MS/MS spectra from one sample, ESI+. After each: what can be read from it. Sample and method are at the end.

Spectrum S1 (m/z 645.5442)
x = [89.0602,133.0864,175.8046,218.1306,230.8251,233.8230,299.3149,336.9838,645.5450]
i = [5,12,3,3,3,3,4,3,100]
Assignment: Small ions: 133.0864 C6H13O3+, 89.0602 C4H9O2+. Often a marker: 133.0864 (polyethylene glycol unit), 89.0602 (polyethylene glycol unit); isomers are possible.

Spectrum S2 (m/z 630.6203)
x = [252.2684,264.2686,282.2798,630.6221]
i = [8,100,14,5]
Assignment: A weak lead: Cer 42:2;O2, C42H81NO3, [M+H-H2O]+. Confidence 0.67.
Assigned peaks: 252.2684 = C17H34N+; 264.2686 = C18H34N+; 282.2798 = C18H36NO+; 630.6221 = C42H80NO2+ precursor

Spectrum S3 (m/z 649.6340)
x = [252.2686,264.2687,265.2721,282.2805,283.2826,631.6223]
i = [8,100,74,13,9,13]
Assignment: A weak lead: Cer 42:2;O2, C42H81NO3, [M+H]+. What was isolated is the M+1 isotope of that ion. Confidence 0.57.

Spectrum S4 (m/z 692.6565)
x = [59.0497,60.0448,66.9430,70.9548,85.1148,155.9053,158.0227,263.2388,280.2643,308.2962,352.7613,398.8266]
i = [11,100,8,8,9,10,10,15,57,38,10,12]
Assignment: Best ion formula, uncertain: C44H86NO4+. Confidence 0.85.
Assigned peaks: 59.0497 = C3H7O+; 60.0448 = C2H6NO+; 280.2643 = C18H34NO+; 308.2962 = C20H38NO+

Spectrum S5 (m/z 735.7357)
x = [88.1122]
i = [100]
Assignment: A weak lead: Cer 47:2;O2, C47H91NO3, [M+NH4]+. Confidence 0.55.
Assigned peaks: 88.1122 = C5H14N+

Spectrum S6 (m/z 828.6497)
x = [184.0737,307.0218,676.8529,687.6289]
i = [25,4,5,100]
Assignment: Best ion formula, uncertain: C47H91NO8P+. Confidence 0.87.
Assigned peaks: 184.0737 = C5H15NO4P+; 687.6289 = C45H83O4+

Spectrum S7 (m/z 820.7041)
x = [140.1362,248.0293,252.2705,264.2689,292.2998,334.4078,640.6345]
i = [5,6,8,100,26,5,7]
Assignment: A weak lead: HexCer 44:2;O2, C50H95NO8, [M+H-H2O]+. Confidence 0.67.
Assigned peaks: 264.2689 = C18H34N+; 292.2998 = C20H38N+

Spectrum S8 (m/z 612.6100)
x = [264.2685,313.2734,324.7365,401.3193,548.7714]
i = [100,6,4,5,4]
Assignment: A weak lead: Cer 42:2;O2, C42H81NO3, [M+H-2H2O]+. Another ion of the same compound would help confirm this. Confidence 0.54.
Assigned peaks: 264.2685 = C18H34N+

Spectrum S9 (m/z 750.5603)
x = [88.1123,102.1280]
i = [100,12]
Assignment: Small ions: 102.1280 C6H16N+, 88.1123 C5H14N+.

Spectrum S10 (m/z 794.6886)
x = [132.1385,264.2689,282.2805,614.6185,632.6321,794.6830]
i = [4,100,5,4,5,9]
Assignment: Likely formula C48H93NO8 ([M+H-H2O]+, ion C48H92NO7+). Confidence 0.85.
Assigned peaks: 132.1385 = C7H18NO+; 264.2689 = C18H34N+; 282.2805 = C18H36NO+; 794.6830 = C48H92NO7+ precursor

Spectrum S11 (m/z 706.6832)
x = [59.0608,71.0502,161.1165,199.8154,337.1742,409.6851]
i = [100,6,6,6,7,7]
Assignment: Small ions: 59.0608 C2H7N2+. Tentative formulas, best first: C44H88N3O3+ 0.19.

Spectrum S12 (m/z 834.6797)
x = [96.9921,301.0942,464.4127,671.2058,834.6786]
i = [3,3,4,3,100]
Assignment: Composition C48H93NNaO8+; not identified further. Another ion of the same compound would help confirm this.

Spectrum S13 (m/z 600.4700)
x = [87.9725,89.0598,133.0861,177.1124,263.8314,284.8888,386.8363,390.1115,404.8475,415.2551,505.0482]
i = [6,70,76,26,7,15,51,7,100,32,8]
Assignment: [M+NH4]+ of C30H62O10; probably Polidocanol, CCCCCCCCCCCCOCCOCCOCCOCCOCCOCCOCCOCCOCCO or a near isomer. Confidence 0.88.
Assigned peaks: 89.0598 = C4H9O2+; 133.0861 = C6H13O3+; 177.1124 = C8H17O4+; 415.2551 = C18H39O10+
Candidates for C30H62O10 [M+NH4]+, with the chance of each: Polidocanol, CCCCCCCCCCCCOCCOCCOCCOCCOCCOCCOCCOCCOCCO 88%; none of these 12%

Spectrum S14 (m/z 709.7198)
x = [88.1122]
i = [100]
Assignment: Small ions: 88.1122 C5H14N+. Tentative formulas, best first: C45H93N2O3+ 0.08.

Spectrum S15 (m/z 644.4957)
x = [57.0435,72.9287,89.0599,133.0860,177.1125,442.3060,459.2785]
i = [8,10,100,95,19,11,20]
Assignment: Likely formula C32H66O11 ([M+NH4]+, ion C32H70NO11+). Confidence 0.88.
Assigned peaks: 89.0599 = C4H9O2+; 133.0860 = C6H13O3+; 177.1125 = C8H17O4+
Candidates for C32H66O11 [M+NH4]+, with the chance of each: CCCCCCCCCCCCOCCOCCOCCOCCOCCOCCOCCOCCOCCOCCO 37%; CC(C)CC(C)CC(CC(C)C)OCCOCCOCCOCCOCCOCCOCCOCCOCCOCCO 6%; CCCCCCCCCCC(C)OCCOCCOCCOCCOCCOCCOCCOCCOCCOCCO (in silico) 4%; none of these 53%

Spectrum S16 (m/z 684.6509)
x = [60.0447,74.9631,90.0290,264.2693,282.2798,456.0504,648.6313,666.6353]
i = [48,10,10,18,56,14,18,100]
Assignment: Composition C42H86NO5+; not identified further. Confidence 1.00.
Assigned peaks: 60.0447 = C2H6NO+; 264.2693 = C18H34N+; 282.2798 = C18H36NO+; 648.6313 = C42H82NO3+ (2 H2O lost)

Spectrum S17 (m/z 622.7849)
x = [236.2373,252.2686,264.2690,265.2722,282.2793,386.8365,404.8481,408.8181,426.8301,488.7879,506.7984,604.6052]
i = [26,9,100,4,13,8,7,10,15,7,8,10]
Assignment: Reads as inorganic or metal-containing ion. A better scan would help confirm this. Confidence 0.78.

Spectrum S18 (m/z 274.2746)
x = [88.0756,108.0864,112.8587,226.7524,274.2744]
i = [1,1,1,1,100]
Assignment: Composition C16H36NO2+; not identified further.

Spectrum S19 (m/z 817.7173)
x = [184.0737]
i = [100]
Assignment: Likely formula C47H97N2O6P ([M+H]+, ion C47H98N2O6P+). Confidence 0.89.
Assigned peaks: 184.0737 = C5H15NO4P+

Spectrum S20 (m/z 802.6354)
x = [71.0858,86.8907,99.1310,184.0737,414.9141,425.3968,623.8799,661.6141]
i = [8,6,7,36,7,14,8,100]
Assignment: Best ion formula, uncertain: C45H89NO8P+. Confidence 0.80.
Assigned peaks: 71.0858 = C5H11+; 184.0737 = C5H15NO4P+; 661.6141 = C43H81O4+

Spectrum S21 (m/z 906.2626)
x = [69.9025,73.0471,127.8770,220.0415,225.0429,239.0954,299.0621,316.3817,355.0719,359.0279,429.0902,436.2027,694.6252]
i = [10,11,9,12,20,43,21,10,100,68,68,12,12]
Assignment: Reads as siloxane background ion. Confidence 0.95.

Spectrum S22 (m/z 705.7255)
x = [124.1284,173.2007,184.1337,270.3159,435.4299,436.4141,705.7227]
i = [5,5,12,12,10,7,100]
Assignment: Likely formula C46H92N2O2 ([M+H]+, ion C46H93N2O2+). Confidence 0.71.
Assigned peaks: 173.2007 = C10H25N2+; 184.1337 = C10H18NO2+; 270.3159 = C18H40N+; 435.4299 = C28H55N2O+; 436.4141 = C28H54NO2+; 705.7227 = C46H93N2O2+ precursor
Candidates for C46H92N2O2 [M+H]+, with the chance of each: N,N'-dioctadecyldecanediamide, CCCCCCCCCCCCCCCCCCNC(=O)CCCCCCCCC(=O)NCCCCCCCCCCCCCCCCCC 50%; none of these 50%

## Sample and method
Sample origin: Homo sapiens
Acquired on: Thermo Q Exactive Orbitrap
Strain: 22Rv1
Genotype: THEM6 knockout 2 (CRISPR)
Extract: butanol-methanol 1:1
Material: prostate cancer cells
Sample metadata: condition: 22rv1_T6_KO2; chromatography: Reversed phase; Acquity CSH C18 (100 x 2.1mm, 1.7um)
Study: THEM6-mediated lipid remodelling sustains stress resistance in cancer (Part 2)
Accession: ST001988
